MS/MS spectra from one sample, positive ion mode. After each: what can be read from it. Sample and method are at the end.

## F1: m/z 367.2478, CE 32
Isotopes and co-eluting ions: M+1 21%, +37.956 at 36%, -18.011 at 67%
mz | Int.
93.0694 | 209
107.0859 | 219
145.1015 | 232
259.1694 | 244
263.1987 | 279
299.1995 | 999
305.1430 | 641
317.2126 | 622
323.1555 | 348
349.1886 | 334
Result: Ion formula C21H35O5+; adduct and structure open. Another ion of the same compound would help confirm this. Retention 657 s.

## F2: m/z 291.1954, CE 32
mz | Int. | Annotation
81.0700 | 536 | C6H9+
93.0700 | 481 | C7H9+
95.0858 | 649 | C7H11+
119.0859 | 471 | C9H11+
121.1013 | 715 | C9H13+
135.1170 | 576 | C10H15+
218.8678 | 434 | 
227.1809 | 522 | 
245.1909 | 487 | C17H25O+ loss of CH2O2
273.1821 | 999 | 
Result: Ion formula C18H27O3+; adduct and structure open. Confidence 1.00. The spectrum may be mixed. Retention 658 s.

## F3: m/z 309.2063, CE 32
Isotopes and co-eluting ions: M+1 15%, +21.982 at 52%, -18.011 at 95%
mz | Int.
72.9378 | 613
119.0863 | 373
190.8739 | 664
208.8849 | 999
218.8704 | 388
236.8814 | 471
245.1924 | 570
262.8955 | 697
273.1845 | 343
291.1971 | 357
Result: Mass differences fit H2O to 291.1971, 2 H2O to 273.1845. Retention 659 s.

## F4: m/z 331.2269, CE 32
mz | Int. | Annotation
81.0700 | 227 | C6H9+
143.0856 | 278 | C11H11+
159.0806 | 235 | C11H11O+
169.1010 | 234 | C13H13+
171.1162 | 242 | C13H15+
199.1117 | 216 | C14H15O+
229.1229 | 216 | C15H17O2+
295.1693 | 338 | 
299.1996 | 999 | 
313.1786 | 994 | 
Result: Ion formula C21H31O3+; adduct and structure open. This scan alone may not settle the call. Confidence 0.98. The spectrum may be mixed. Retention 661 s.

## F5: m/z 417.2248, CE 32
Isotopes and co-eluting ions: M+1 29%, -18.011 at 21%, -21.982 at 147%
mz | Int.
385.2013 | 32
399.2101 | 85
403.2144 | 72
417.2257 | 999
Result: Ion formula C22H34NaO6+; adduct and structure open. This scan alone may not settle the call. Retention 662 s.

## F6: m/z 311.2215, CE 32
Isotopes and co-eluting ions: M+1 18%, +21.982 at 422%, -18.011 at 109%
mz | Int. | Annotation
131.0863 | 275 | C10H11+
133.1015 | 275 | C10H13+
159.1208 | 377 | 
177.1284 | 301 | C12H17O+
218.8673 | 317 | 
231.1751 | 700 | C16H23O+ loss of C2H8O3
249.1849 | 695 | C16H25O2+ loss of C2H6O2
275.1980 | 999 | 
293.2108 | 680 | C18H29O3+ loss of H2O
296.9138 | 359 | 
Result: Tentative composition C18H31O4+. Confidence 0.51. Retention 656 s.

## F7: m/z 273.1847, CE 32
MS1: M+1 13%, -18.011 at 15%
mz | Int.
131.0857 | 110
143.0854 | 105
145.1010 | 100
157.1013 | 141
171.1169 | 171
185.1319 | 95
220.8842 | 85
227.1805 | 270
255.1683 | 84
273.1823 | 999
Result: Mass differences fit CH2O2 to 227.1805. Candidate ion formulas, none certain: C18H25O2+, score 0.74. If C18H25O2+: peaks explained: 227.1805 C17H23+, 185.1319 C14H17+, 171.1169 C13H15+, 157.1013 C12H13+, 145.1010 C11H13+, 143.0854 C11H11+, 131.0857 C10H11+. Retention 658 s.

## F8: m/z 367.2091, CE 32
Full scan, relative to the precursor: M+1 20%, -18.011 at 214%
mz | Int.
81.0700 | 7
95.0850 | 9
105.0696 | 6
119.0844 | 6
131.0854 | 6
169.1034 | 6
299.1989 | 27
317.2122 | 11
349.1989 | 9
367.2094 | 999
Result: Tentative composition C18H32NaO6+. Retention 659 s.

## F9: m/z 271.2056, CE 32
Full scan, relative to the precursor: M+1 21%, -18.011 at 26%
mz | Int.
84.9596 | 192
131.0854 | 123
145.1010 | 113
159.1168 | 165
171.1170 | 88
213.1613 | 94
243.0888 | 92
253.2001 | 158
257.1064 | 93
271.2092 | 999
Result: Low-mass fragments fit 171.1170 C13H15+, 159.1168 C12H15+, 145.1010 C11H13+, 131.0854 C10H11+. Retention 655 s.

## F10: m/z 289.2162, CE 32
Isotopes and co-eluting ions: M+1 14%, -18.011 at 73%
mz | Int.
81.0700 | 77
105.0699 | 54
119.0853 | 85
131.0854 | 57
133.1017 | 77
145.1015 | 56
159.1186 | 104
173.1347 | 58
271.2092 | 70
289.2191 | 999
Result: Low-mass fragments fit 145.1015 C11H13+, 133.1017 C10H13+, 131.0854 C10H11+, 119.0853 C9H11+, 105.0699 C8H9+, 81.0700 C6H9+. Retention 655 s.

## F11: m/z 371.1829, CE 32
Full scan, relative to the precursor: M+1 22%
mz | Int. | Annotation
202.8736 | 6 | 
310.9339 | 6 | 
353.1727 | 49 | C20H26NaO4+ loss of H2O
371.1829 | 999 | precursor
Result: Tentative composition C20H28NaO5+. Confidence 0.83. Retention 654 s.

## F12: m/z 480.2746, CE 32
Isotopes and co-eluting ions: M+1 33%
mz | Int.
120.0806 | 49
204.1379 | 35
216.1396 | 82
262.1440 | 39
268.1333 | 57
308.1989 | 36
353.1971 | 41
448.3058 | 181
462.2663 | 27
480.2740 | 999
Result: Likely formula C29H37NO5 ([M+H]+, ion C29H38NO5+). Retention 656 s.

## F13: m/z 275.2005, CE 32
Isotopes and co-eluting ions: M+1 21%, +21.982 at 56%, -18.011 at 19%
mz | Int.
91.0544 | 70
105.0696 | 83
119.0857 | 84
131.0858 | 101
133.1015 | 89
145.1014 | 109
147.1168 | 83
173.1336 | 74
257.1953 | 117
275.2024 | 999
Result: Low-mass fragments fit 147.1168 C11H15+, 145.1014 C11H13+, 133.1015 C10H13+, 131.0858 C10H11+, 119.0857 C9H11+, 105.0696 C8H9+, 91.0544 C7H7+. Retention 656 s.

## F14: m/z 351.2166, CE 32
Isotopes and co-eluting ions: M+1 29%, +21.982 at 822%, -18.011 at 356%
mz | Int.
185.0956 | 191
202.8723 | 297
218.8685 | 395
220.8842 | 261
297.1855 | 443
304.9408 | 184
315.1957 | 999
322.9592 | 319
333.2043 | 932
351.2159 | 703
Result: Ion formula C20H31O5+; adduct and structure open. This scan alone may not settle the call. Retention 660 s.

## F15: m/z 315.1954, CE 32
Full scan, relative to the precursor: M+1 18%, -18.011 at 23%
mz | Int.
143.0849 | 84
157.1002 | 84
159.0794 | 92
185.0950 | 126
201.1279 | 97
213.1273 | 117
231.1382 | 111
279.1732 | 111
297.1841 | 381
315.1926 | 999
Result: Mass differences fit H2O to 297.1841. Retention 659 s.

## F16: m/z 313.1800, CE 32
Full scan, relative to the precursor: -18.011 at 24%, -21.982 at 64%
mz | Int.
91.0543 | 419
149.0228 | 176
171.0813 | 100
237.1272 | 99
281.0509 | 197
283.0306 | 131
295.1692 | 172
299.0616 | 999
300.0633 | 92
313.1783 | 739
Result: Mass differences fit H2O to 295.1692. Low-mass fragments fit 91.0543 C7H7+. Retention 661 s.

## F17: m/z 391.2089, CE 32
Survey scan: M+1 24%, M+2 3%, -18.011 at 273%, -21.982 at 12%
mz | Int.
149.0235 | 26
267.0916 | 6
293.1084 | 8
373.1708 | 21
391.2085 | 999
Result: Tentative composition C20H32NaO6+. Retention 656 s.

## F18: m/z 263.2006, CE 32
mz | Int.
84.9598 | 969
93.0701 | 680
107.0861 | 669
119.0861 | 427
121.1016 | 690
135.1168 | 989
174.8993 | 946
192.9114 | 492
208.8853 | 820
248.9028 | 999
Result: Low-mass fragments fit 135.1168 C10H15+, 121.1016 C9H13+, 119.0861 C9H11+, 107.0861 C8H11+, 93.0701 C7H9+. The spectrum may be mixed. Retention 661 s.

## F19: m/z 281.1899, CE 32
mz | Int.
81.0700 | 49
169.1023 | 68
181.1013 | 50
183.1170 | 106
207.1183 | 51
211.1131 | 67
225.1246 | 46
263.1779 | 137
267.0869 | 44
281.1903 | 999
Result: Ion formula C20H25O+; adduct and structure open. The spectrum may be mixed. Retention 661 s.

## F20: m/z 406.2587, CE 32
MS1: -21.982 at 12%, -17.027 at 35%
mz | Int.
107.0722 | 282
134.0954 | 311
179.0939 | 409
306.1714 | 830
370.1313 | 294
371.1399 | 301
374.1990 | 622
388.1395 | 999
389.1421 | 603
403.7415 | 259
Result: Tentative composition C23H36NO5+. This scan alone may not settle the call. Retention 662 s.

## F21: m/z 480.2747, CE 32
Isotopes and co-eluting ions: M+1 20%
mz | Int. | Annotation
120.0792 | 57 | 
204.1386 | 35 | C13H18NO+
216.1381 | 87 | C14H18NO+
262.1439 | 39 | C15H20NO3+
268.1341 | 77 | C17H18NO2+
308.1976 | 32 | C18H28O4+•
353.1974 | 47 | 
434.2669 | 33 | 
448.3038 | 147 | 
480.2740 | 999 | precursor
Result: Likely formula C29H37NO5 ([M+H]+, ion C29H38NO5+). Confidence 0.75. Retention 660 s.

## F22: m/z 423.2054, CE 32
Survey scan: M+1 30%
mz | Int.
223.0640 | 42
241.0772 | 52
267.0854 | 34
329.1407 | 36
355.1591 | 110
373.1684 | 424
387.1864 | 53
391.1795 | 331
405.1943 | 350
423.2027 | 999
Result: Mass differences fit H2O to 405.1943, CH4O to 391.1795. Retention 660 s.

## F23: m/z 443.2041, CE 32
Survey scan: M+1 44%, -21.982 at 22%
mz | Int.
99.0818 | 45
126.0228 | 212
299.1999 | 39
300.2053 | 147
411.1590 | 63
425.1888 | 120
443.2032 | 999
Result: Tentative composition C23H32NaO7+. Another ion of the same compound would help confirm this. Retention 653 s.

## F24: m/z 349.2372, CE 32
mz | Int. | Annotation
131.0851 | 190 | C10H11+
145.1004 | 219 | C11H13+
159.1157 | 205 | 
201.1259 | 211 | 
259.1654 | 191 | 
271.2054 | 183 | C19H27O+ loss of C2H6O3
281.1860 | 186 | 
299.2006 | 999 | C20H27O2+ loss of CH6O2
317.2107 | 881 | C20H29O3+ loss of CH4O
331.1862 | 344 | 
Result: Ion formula C21H33O4+; adduct and structure open. This scan alone may not settle the call. Confidence 0.94. The spectrum may be mixed. Retention 660 s.

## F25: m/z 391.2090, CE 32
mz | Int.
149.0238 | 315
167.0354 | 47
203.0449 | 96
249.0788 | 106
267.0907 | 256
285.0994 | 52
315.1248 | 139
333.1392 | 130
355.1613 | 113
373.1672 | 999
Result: Tentative composition C20H32NaO6+. This scan alone may not settle the call. The spectrum may be mixed. Retention 662 s.

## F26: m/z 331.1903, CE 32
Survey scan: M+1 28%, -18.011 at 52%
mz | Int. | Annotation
81.0700 | 297 | C6H9+
95.0860 | 264 | C7H11+
143.0864 | 286 | C11H11+
145.1019 | 280 | C11H13+
159.0818 | 250 | 
171.1174 | 314 | C13H15+
183.1181 | 266 | 
295.1680 | 383 | 
299.2002 | 999 | 
313.1786 | 995 | 
Result: Ion formula C20H27O4+; adduct and structure open. Confidence 0.99. Retention 655 s.

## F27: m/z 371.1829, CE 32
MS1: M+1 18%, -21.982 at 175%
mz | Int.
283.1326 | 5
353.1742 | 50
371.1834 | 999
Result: Tentative composition C20H28NaO5+. Retention 659 s.

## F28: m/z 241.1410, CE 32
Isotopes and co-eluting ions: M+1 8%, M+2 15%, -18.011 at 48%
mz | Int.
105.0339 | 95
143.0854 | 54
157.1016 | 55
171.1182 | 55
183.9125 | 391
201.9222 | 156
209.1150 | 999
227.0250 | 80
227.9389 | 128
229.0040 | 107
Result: Mass differences fit CH4O to 209.1150. Retention 659 s.

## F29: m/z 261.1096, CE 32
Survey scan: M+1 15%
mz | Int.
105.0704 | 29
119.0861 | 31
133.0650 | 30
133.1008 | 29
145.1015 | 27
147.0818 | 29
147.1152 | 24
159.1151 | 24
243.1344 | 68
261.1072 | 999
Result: Low-mass fragments fit 145.1015 C11H13+, 133.1008 C10H13+, 119.0861 C9H11+, 105.0704 C8H9+. Retention 657 s.

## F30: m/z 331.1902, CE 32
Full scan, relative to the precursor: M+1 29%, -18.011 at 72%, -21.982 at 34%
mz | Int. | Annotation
145.1016 | 225 | C11H13+
157.1016 | 263 | C12H13+
159.0807 | 237 | C11H11O+
169.1012 | 242 | C13H13+
183.1176 | 224 | C14H15+
229.1233 | 228 | C15H17O2+
237.1288 | 210 | 
295.1686 | 363 | C20H23O2+ loss of 2 H2O
299.1994 | 999 | 
313.1776 | 942 | 
Result: Ion formula C20H27O4+; adduct and structure open. Confidence 1.00. Retention 661 s.

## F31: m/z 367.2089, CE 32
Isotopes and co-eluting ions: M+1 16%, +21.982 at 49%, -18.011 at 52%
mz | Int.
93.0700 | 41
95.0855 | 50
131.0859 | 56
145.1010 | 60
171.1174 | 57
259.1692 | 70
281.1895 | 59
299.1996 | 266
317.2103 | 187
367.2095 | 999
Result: Tentative composition C18H32NaO6+. Retention 653 s.

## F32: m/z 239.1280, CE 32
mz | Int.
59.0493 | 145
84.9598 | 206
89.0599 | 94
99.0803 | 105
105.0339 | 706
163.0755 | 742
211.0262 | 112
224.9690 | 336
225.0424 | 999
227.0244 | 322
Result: Tentative composition C13H19O4+. This spectrum alone may not be enough to confirm it. The spectrum may be mixed. Retention 662 s.

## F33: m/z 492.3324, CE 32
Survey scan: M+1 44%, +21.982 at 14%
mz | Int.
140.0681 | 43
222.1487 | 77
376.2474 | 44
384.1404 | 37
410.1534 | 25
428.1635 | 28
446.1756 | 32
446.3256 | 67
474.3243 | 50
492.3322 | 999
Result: Ion formula C28H46NO6+; adduct and structure open. This scan alone may not settle the call. Retention 658 s.

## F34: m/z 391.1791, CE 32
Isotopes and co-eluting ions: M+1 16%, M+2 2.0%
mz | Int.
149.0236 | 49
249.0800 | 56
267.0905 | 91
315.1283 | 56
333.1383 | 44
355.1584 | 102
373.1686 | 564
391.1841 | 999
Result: Mass differences fit H2O to 373.1686, 2 H2O to 355.1584. Retention 659 s.

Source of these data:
Organism: Homo sapiens
MS platform: Thermo Q Exactive HF-X Orbitrap
Preparation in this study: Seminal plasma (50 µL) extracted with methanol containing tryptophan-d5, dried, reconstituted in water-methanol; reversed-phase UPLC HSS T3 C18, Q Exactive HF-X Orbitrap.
Run details: clinical group: normal semen quality; birth outcome: Not-live birth; material: seminal plasma; chromatography: Reversed phase; Acquity UPLC HSS T3 C18 (100 x 2.1mm, 1.8um)
Title: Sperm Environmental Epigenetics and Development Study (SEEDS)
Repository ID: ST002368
